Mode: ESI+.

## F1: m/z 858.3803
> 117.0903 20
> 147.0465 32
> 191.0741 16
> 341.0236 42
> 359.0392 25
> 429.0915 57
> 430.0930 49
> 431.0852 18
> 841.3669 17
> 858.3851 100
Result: Formula: undetermined. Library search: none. Elutes at 8.0 min.

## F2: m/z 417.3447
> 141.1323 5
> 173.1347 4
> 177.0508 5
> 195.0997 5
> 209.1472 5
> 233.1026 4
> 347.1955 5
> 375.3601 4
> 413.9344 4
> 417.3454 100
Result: The ion is C24H46N2NaO2+. This ion alone may not settle the call. Elutes at 5.7 min.

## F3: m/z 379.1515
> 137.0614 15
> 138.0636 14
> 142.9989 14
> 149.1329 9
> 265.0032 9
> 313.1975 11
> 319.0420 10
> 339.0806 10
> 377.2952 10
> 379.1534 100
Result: Best ion formula, uncertain: C21H24NaO5+. This ion alone may not settle the call. Elutes at 4.6 min.

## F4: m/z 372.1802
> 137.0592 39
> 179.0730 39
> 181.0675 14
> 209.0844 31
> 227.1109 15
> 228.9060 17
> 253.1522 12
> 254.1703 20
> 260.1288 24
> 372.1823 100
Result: Best ion formula, uncertain: C21H26NO5+. Elutes at 4.2 min.
Peak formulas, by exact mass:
- 372.1823 C21H26NO5+ (precursor)
- 260.1288 C15H18NO3+
- 209.0844 C14H11NO+•
- 179.0730 C13H9N+•
- 137.0592 C8H9O2+

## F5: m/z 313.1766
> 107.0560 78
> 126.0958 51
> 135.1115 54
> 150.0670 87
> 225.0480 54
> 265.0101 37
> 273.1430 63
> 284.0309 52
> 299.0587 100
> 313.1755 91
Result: The ion is C18H26NaO3+. This ion alone may not settle the call. Elutes at 7.1 min.

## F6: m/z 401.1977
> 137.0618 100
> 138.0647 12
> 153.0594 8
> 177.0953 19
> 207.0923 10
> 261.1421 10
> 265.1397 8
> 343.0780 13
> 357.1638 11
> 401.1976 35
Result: The ion is C23H29O6+. A better scan would help confirm this. Much of the strong signal is not assigned to this ion. Elutes at 5.1 min.

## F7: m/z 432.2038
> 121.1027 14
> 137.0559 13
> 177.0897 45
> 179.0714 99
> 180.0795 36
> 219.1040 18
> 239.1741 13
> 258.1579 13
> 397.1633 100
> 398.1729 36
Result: Best ion formula, uncertain: C23H30NO7+. A better scan would help confirm this. Elutes at 4.8 min.
Peak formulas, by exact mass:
- 398.1729 C23H26O6+•
- 397.1633 C23H25O6+ (H2O + NH3 lost)
- 219.1040 C16H13N+•
- 180.0795 C13H10N+
- 179.0714 C10H11O3+
- 177.0897 C11H13O2+

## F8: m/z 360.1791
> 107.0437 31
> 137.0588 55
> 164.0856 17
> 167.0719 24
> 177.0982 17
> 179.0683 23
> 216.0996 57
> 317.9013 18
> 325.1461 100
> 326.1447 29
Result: Best ion formula, uncertain: C20H26NO5+. Elutes at 4.2 min.
Peak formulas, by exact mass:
- 325.1461 C20H21O4+ (H2O + NH3 lost)
- 167.0719 C12H9N+•
- 137.0588 C8H9O2+

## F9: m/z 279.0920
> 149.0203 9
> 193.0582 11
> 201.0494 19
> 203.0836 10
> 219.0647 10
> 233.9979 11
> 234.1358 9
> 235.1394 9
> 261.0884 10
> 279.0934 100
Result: Best ion formula, uncertain: C18H16OP+. Elutes at 4.6 min.

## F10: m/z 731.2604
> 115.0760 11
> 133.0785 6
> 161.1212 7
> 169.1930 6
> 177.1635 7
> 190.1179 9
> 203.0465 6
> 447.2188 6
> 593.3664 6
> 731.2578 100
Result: Small ions: 115.0760 C6H11O2+. Formula: undetermined. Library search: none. Elutes at 8.0 min.

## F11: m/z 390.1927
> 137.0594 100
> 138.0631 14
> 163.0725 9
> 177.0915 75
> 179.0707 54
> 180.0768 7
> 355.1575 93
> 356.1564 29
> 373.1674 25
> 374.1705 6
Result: [M+NH4]+ of C21H24O6; best candidate, uncertain: Tetrahydrocurcumin, COc1cc(CCC(=O)CC(=O)CCc2ccc(O)c(OC)c2)ccc1O. Likely class: Diarylheptanoids. Elutes at 4.9 min.
Peak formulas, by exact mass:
- 373.1674 C21H25O6+ (NH3 lost)
- 179.0707 C10H11O3+
- 177.0915 C11H13O2+
- 137.0594 C8H9O2+
Possible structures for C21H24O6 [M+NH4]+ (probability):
- Tetrahydrocurcumin, COc1cc(CCC(=O)CC(=O)CCc2ccc(O)c(OC)c2)ccc1O: 63%
- COc1ccc(CCC(=O)CC(=O)CCc2ccc(O)c(OC)c2)cc1O: 13%
- 1,7-bis(3-hydroxy-4-methoxyphenyl)heptane-3,5-dione, COc1ccc(CCC(=O)CC(=O)CCc2ccc(OC)c(O)c2)cc1O: 9%
- COc1cc(CCC(=O)CC(=O)CCc2ccc(O)c(CO)c2)ccc1O: 3%
- not listed: 12%

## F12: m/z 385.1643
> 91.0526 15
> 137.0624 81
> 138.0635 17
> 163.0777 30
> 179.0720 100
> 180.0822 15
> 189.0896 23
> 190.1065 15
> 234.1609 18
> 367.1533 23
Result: C22H25O6+; most likely C22H24O6 as [M+H]+. No structure assigned. Much of the strong signal is not assigned to this ion. Elutes at 5.2 min.

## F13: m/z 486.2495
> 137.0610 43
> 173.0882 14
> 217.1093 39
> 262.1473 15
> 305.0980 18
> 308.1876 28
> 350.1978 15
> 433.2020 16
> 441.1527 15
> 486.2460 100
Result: Small ions: 137.0610 C8H9O2+. Formula: undetermined. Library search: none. Elutes at 4.8 min.

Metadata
Organism: Homo sapiens
Instrument: maXis
Preparation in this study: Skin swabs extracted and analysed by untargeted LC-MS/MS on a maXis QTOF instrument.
Material: skin swab
Clinical group: psoriasis
Data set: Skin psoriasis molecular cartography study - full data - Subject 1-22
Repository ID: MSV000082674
